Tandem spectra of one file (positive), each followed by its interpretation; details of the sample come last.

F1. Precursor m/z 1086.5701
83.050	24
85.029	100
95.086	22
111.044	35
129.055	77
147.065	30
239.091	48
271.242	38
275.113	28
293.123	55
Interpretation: [M+NH4]+ of C50H84O24; a weak lead is C=CC(C)(CCC=C(C)CCC=C(C)CCC=C(C)COC1OC(COC2OC(C)C(O)C(O)C2O)C(OC2OC(C)C(O)C(O)C2O)C(O)C1O)OC1OC(CO)C(OC2OC(C)C(O)C(O)C2O)C(O)C1O or something close to it. Estimated probability 0.51. Eluted at 5.7 min.
Assigned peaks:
  83.050 C5H7O+
  85.029 C4H5O2+
  95.086 C7H11+
  111.044 C6H7O2+
  129.055 C6H9O3+
  147.065 C6H11O4+
  239.091 C12H15O5+
  271.242 C20H31+
  275.113 C12H19O7+
  293.123 C12H21O8+
Structure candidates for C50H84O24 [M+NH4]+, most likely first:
  C=CC(C)(CCC=C(C)CCC=C(C)CCC=C(C)COC1OC(COC2OC(C)C(O)C(O)C2O)C(OC2OC(C)C(O)C(O)C2O)C(O)C1O)OC1OC(CO)C(OC2OC(C)C(O)C(O)C2O)C(O)C1O (29%)
  not listed (71%)

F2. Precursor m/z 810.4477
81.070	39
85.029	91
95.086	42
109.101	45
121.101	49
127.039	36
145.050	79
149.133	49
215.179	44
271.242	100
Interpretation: [M+NH4]+ of C38H64O17; probably Lyciumoside II, C=CC(C)(CCC=C(C)CCC=C(C)CCC=C(C)COC1OC(CO)C(O)C(O)C1OC1OC(CO)C(O)C(O)C1O)OC1OC(CO)C(O)C(O)C1O or a near isomer. Estimated probability 0.71. Eluted at 5.6 min.
Assigned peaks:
  81.070 C6H9+
  85.029 C4H5O2+
  95.086 C7H11+
  109.101 C8H13+
  121.101 C9H13+
  127.039 C6H7O3+
  145.050 C6H9O4+
  149.133 C11H17+
  215.179 C16H23+
  271.242 C20H31+

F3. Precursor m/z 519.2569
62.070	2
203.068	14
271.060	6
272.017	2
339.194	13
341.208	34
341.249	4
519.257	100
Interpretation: Likely formula C26H40O9 ([M+Na]+, ion C26H40NaO9+). Estimated probability 0.89. Eluted at 5.5 min.
Assigned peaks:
  203.068 C10H12NaO3+
  271.060 C15H11O5+
  341.208 C20H30NaO3+
  341.249 C23H33O2+
  519.257 C26H40NaO9+ precursor

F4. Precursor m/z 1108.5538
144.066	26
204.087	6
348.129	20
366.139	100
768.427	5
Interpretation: Ion formula probably C52H86NO24+. Estimated probability 0.51. Eluted at 5.4 min.
Assigned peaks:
  204.087 C8H14NO5+
  348.129 C14H22NO9+
  366.139 C14H24NO10+

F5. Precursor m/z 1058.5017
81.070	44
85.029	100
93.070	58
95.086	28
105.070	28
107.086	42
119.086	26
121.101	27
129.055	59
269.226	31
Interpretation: Likely formula C47H76O25 ([M+NH4]+, ion C47H80NO25+). Estimated probability 0.89. Eluted at 5.3 min.
Assigned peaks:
  81.070 C6H9+
  85.029 C4H5O2+
  93.070 C7H9+
  95.086 C7H11+
  105.070 C8H9+
  107.086 C8H11+
  119.086 C9H11+
  121.101 C9H13+
  129.055 C6H9O3+
  269.226 C20H29+

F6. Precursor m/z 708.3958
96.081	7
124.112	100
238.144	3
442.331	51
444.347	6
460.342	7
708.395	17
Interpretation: Ion formula probably C37H58NO12+. Estimated probability 0.54. Eluted at 5.5 min.
Assigned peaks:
  96.081 C6H10N+
  124.112 C8H14N+
  442.331 C28H44NO3+
  444.347 C28H46NO3+
  460.342 C28H46NO4+
  708.395 C37H58NO12+ precursor

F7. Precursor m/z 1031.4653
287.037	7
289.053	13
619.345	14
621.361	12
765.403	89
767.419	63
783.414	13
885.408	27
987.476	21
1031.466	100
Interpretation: [M+Na]+ of C47H76O23; probably Nicotianoside IV, C=CC(C)(CCC=C(C)CCC=C(C)CCC=C(C)COC1OC(CO)C(OC2OC(C)C(O)C(O)C2O)C(O)C1O)OC1OC(COC(=O)CC(=O)O)C(OC2OC(C)C(O)C(O)C2O)C(O)C1O or a near isomer. Estimated probability 0.80. Eluted at 5.9 min.
Assigned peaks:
  287.037 C9H12NaO9+
  289.053 C9H14NaO9+
  619.345 C32H52NaO10+
  621.361 C32H54NaO10+
  765.403 C38H62NaO14+
  767.419 C38H64NaO14+
  783.414 C38H64NaO15+
  885.408 C41H66NaO19+
  987.476 C46H76NaO21+ (loss of CO2)
  1031.466 C47H76NaO23+ precursor
Structure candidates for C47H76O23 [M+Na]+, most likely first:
  C=CC(C)(CCC=C(C)CCC=C(C)CCC=C(C)COC1OC(COC(=O)CC(=O)O)C(OC2OC(C)C(O)C(O)C2O)C(O)C1O)OC1OC(CO)C(OC2OC(C)C(O)C(O)C2O)C(O)C1O (30%)
  Nicotianoside IV, C=CC(C)(CCC=C(C)CCC=C(C)CCC=C(C)COC1OC(CO)C(OC2OC(C)C(O)C(O)C2O)C(O)C1O)OC1OC(COC(=O)CC(=O)O)C(OC2OC(C)C(O)C(O)C2O)C(O)C1O (21%)
  not listed (49%)

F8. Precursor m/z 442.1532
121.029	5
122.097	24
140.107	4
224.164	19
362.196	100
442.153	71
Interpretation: Likely formula C20H27NO8S ([M+H]+, ion C20H28NO8S+). Class: Benzene and substituted derivatives. Estimated probability 0.86. Eluted at 4.8 min.
Assigned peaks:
  121.029 C7H5O2+
  122.097 C8H12N+
  224.164 C13H22NO2+
  362.196 C20H28NO5+ (loss of SO3)
  442.153 C20H28NO8S+ precursor

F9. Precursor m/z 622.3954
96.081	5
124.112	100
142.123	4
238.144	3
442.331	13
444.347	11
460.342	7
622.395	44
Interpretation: Neutral losses: C6H12O6 to 442.331. Tentative formulas, best first: C34H56NO9+ 0.79. If C34H56NO9+: fragments: 460.342 C28H46NO4+, 444.347 C28H46NO3+, 442.331 C28H44NO3+. Eluted at 5.3 min.

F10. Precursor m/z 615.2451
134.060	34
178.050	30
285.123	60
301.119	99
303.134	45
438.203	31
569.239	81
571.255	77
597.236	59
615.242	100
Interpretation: Likely formula C33H34N4O8 ([M+H]+, ion C33H35N4O8+). Class: Tetrapyrroles and derivatives. Estimated probability 0.87. Eluted at 5.5 min.
Assigned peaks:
  134.060 C8H8NO+
  178.050 C9H8NO3+
  285.123 C16H17N2O3+
  301.119 C16H17N2O4+
  303.134 C16H19N2O4+
  438.203 C24H28N3O5+
  569.239 C32H33N4O6+ (loss of CH2O2)
  571.255 C32H35N4O6+ (loss of CO2)
  597.236 C33H33N4O7+ (loss of H2O)
  615.242 C33H35N4O8+ precursor

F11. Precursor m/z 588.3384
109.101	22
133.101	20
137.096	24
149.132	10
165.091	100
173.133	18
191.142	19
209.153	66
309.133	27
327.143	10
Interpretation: Likely formula C29H46O11 ([M+NH4]+, ion C29H50NO11+). This scan alone may not settle the call. Estimated probability 0.84. Eluted at 5.7 min.
Assigned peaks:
  109.101 C8H13+
  133.101 C10H13+
  137.096 C9H13O+
  149.132 C11H17+
  165.091 C10H13O2+
  173.133 C13H17+
  209.153 C13H21O2+
  309.133 C16H21O6+
  327.143 C16H23O7+

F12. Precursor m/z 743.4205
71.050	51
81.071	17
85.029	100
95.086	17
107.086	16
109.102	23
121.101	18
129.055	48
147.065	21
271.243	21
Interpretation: Likely formula C38H62O14 ([M+H]+, ion C38H63O14+). Estimated probability 0.81. Eluted at 5.8 min.
Assigned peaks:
  71.050 C4H7O+
  81.071 C6H9+
  85.029 C4H5O2+
  95.086 C7H11+
  107.086 C8H11+
  109.102 C8H13+
  121.101 C9H13+
  129.055 C6H9O3+
  147.065 C6H11O4+
  271.243 C20H31+

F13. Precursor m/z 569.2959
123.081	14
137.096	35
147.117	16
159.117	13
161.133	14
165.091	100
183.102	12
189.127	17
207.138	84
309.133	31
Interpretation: Ion formula probably C29H45O11+. This scan alone may not settle the call. Estimated probability 0.86. Eluted at 5.5 min.
Assigned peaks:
  123.081 C8H11O+
  137.096 C9H13O+
  147.117 C11H15+
  159.117 C12H15+
  161.133 C12H17+
  165.091 C10H13O2+
  183.102 C10H15O3+
  189.127 C13H17O+
  207.138 C13H19O2+
  309.133 C16H21O6+

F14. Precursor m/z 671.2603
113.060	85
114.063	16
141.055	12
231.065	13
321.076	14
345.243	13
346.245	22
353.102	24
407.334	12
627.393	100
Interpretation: Likely formula C37H38N2O10 ([M+H]+, ion C37H39N2O10+). This scan alone may not settle the call. Estimated probability 0.93. Eluted at 5.3 min.
Assigned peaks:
  113.060 C6H9O2+
  141.055 C7H9O3+
  231.065 C13H11O4+
  321.076 C19H13O5+
  353.102 C20H17O6+

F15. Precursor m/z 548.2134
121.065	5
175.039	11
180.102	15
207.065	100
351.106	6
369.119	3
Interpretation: Ion formula probably C27H34NO11+. Another ion of the same compound would help confirm this. Estimated probability 0.61. Eluted at 4.9 min.
Assigned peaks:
  121.065 C8H9O+
  175.039 C10H7O3+
  180.102 C10H14NO2+
  207.065 C11H11O4+

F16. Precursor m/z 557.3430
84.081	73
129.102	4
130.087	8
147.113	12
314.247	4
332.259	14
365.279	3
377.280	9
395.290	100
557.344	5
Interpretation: Neutral losses: C6H10O5 to 395.290. Fragments with one fitting formula: 147.113 C6H15N2O2+, 130.087 C6H12NO2+. Eluted at 5.0 min.

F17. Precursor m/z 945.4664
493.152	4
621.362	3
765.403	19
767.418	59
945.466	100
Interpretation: Likely formula C44H74O20 ([M+Na]+, ion C44H74NaO20+). Estimated probability 0.84. Eluted at 5.8 min.
Assigned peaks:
  493.152 C18H30NaO14+
  621.362 C32H54NaO10+
  765.403 C38H62NaO14+
  767.418 C38H64NaO14+
  945.466 C44H74NaO20+ precursor

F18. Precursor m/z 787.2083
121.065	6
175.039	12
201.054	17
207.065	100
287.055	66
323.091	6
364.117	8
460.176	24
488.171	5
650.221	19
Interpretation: Ion formula probably C37H39O19+. Estimated probability 0.70. Eluted at 5.1 min.
Assigned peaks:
  121.065 C8H9O+
  175.039 C10H7O3+
  201.054 C12H9O3+
  207.065 C11H11O4+
  287.055 C15H11O6+
  323.091 C19H15O5+

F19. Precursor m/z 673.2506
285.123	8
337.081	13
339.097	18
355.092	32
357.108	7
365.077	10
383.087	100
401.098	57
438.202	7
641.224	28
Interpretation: Likely formula C35H36N4O10 ([M+H]+, ion C35H37N4O10+). Estimated probability 0.87. Eluted at 5.6 min.
Assigned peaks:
  285.123 C16H17N2O3+
  337.081 C18H13N2O5+
  339.097 C18H15N2O5+
  355.092 C18H15N2O6+
  357.108 C18H17N2O6+
  365.077 C19H13N2O6+
  383.087 C19H15N2O7+
  401.098 C19H17N2O8+
  438.202 C24H28N3O5+
  641.224 C34H33N4O9+ (loss of CH4O)

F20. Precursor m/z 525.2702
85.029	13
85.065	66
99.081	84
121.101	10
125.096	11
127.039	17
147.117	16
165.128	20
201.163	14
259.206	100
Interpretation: Ion formula probably C27H41O10+. Another ion of the same compound would help confirm this. Estimated probability 0.54. Eluted at 5.6 min.
Assigned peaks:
  85.029 C4H5O2+
  85.065 C5H9O+
  99.081 C6H11O+
  121.101 C9H13+
  125.096 C8H13O+
  127.039 C6H7O3+
  147.117 C11H15+
  165.128 C11H17O+
  201.163 C15H21+
  259.206 C18H27O+

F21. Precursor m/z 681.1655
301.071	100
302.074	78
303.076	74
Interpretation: [M+H]+ of C30H32O18; a weak lead is Chrysoeriol 7-O-(6''-malonyl-apiosyl-glucoside), COc1cc(-c2cc(=O)c3c(O)cc(OC4OC(COC(=O)CC(=O)O)C(O)C(O)C4OC4OCC(O)(CO)C4O)cc3o2)ccc1O or something close to it. Eluted at 5.0 min.

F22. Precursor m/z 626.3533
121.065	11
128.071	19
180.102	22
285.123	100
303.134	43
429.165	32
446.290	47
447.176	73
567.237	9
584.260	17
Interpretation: Neutral losses: C6H12O6 to 446.290. Fragments with one fitting formula: 128.071 C6H10NO2+, 121.065 C8H9O+. Eluted at 5.4 min.

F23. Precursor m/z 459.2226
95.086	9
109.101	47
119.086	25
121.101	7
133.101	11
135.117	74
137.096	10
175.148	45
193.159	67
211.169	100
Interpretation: [M+H]+ of C22H34O10; a weak lead is CC1=CC(=O)CC(C)(C)C1CCC(C)OC1OC(COC(=O)CC(=O)O)C(O)C(O)C1O or something close to it. Class: Fatty Acyls. Estimated probability 0.70. Eluted at 5.1 min.
Assigned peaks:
  95.086 C7H11+
  109.101 C8H13+
  119.086 C9H11+
  121.101 C9H13+
  133.101 C10H13+
  135.117 C10H15+
  137.096 C9H13O+
  175.148 C13H19+
  193.159 C13H21O+
  211.169 C13H23O2+
Structure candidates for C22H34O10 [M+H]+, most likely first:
  CC1=CC(=O)CC(C)(C)C1CCC(C)OC1OC(COC(=O)CC(=O)O)C(O)C(O)C1O (70%)
  not listed (30%)

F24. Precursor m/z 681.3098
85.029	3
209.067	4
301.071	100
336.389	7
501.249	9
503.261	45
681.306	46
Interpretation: Likely formula C32H50O14 ([M+Na]+, ion C32H50NaO14+). This scan alone may not settle the call. Estimated probability 0.93. Eluted at 5.5 min.
Assigned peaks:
  301.071 C16H13O6+
  503.261 C26H40NaO8+
  681.306 C32H50NaO14+ precursor

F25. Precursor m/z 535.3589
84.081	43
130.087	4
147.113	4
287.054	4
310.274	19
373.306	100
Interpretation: Ion formula probably C26H51N2O9+. Another ion of the same compound would help confirm this. Estimated probability 0.79. Eluted at 5.0 min.
Assigned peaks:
  84.081 C5H10N+
  310.274 C19H36NO2+
  373.306 C20H41N2O4+

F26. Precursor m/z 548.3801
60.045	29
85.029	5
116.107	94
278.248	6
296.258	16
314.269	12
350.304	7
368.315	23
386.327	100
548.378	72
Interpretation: Ion formula probably C28H54NO9+. Estimated probability 0.84. Eluted at 5.5 min.
Assigned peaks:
  60.045 C2H6NO+
  85.029 C4H5O2+
  116.107 C6H14NO+
  278.248 C18H32NO+
  296.258 C18H34NO2+
  314.269 C18H36NO3+
  386.327 C22H44NO4+
  548.378 C28H54NO9+ precursor

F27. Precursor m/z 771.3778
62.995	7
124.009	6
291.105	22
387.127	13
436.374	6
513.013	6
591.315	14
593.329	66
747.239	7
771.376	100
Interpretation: Ion formula probably C36H60NaO16+. Estimated probability 0.51. Eluted at 5.4 min.
Assigned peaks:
  291.105 C10H20NaO8+
  387.127 C15H24NaO10+
  591.315 C30H48NaO10+
  593.329 C30H50NaO10+
  771.376 C36H60NaO16+ precursor

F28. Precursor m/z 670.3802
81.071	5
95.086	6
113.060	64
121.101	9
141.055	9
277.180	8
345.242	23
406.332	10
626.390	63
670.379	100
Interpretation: Ion formula probably C34H56NO12+. This scan alone may not settle the call. Estimated probability 0.73. Eluted at 5.3 min.
Assigned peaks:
  81.071 C6H9+
  95.086 C7H11+
  113.060 C6H9O2+
  121.101 C9H13+
  141.055 C7H9O3+
  277.180 C17H25O3+
  345.242 C22H33O3+
  406.332 C25H44NO3+
  626.390 C33H56NO10+ (loss of CO2)
  670.379 C34H56NO12+ precursor

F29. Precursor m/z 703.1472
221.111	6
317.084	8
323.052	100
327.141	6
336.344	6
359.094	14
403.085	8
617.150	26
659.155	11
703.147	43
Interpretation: [M+Na]+ of C30H32O18; a weak lead is Chrysoeriol 7-O-(6''-malonyl-apiosyl-glucoside), COc1cc(-c2cc(=O)c3c(O)cc(OC4OC(COC(=O)CC(=O)O)C(O)C(O)C4OC4OCC(O)(CO)C4O)cc3o2)ccc1O or something close to it. Class: Flavonoids. Another ion of the same compound would help confirm this. Estimated probability 0.50. Eluted at 5.1 min.
Assigned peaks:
  317.084 C11H18NaO9+
  323.052 C16H12NaO6+
  327.141 C14H24NaO7+
  359.094 C13H20NaO10+
  403.085 C14H20NaO12+
  703.147 C30H32NaO18+ precursor

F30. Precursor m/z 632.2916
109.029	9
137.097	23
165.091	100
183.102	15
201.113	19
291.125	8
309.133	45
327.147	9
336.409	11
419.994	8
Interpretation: Likely formula C29H42O14 ([M+NH4]+, ion C29H46NO14+). Estimated probability 0.89. Eluted at 5.5 min.
Assigned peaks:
  109.029 C6H5O2+
  137.097 C9H13O+
  165.091 C10H13O2+
  183.102 C10H15O3+
  201.113 C10H17O4+
  309.133 C16H21O6+

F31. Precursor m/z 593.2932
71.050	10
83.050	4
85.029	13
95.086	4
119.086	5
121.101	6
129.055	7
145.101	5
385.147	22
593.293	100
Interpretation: Likely formula C29H46O11 ([M+Na]+, ion C29H46NaO11+). Class: Prenol lipids. This scan alone may not settle the call. Estimated probability 0.90. Eluted at 5.7 min.
Assigned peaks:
  71.050 C4H7O+
  83.050 C5H7O+
  85.029 C4H5O2+
  95.086 C7H11+
  119.086 C9H11+
  121.101 C9H13+
  129.055 C6H9O3+
  145.101 C11H13+
  385.147 C16H26NaO9+
  593.293 C29H46NaO11+ precursor

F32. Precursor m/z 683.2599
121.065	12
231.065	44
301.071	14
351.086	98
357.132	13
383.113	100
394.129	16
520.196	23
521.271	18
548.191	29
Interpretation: Ion formula probably C38H39N2O10+. Estimated probability 0.82. Eluted at 5.2 min.
Assigned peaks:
  121.065 C8H9O+
  231.065 C13H11O4+
  301.071 C16H13O6+
  351.086 C20H15O6+
  383.113 C21H19O7+
  394.129 C22H20NO6+
  520.196 C29H30NO8+
  548.191 C30H30NO9+

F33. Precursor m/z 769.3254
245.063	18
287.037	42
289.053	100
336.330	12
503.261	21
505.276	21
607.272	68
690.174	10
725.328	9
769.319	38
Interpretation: Likely formula C35H54O17 ([M+Na]+, ion C35H54NaO17+). Estimated probability 0.87. Eluted at 5.6 min.
Assigned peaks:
  245.063 C8H14NaO7+
  287.037 C9H12NaO9+
  289.053 C9H14NaO9+
  503.261 C26H40NaO8+
  505.276 C26H42NaO8+
  607.272 C29H44NaO12+
  769.319 C35H54NaO17+ precursor

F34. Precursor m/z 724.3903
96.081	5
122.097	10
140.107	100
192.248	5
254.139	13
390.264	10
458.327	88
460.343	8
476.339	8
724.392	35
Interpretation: Fragments with one fitting formula: 140.107 C8H14NO+, 122.097 C8H12N+, 96.081 C6H10N+. Eluted at 5.3 min.

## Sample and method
Sample origin: Capsicum annuum
Instrument: Orbitrap Fusion
Material: leaf
Setting: botanical garden, adult live plants
Project: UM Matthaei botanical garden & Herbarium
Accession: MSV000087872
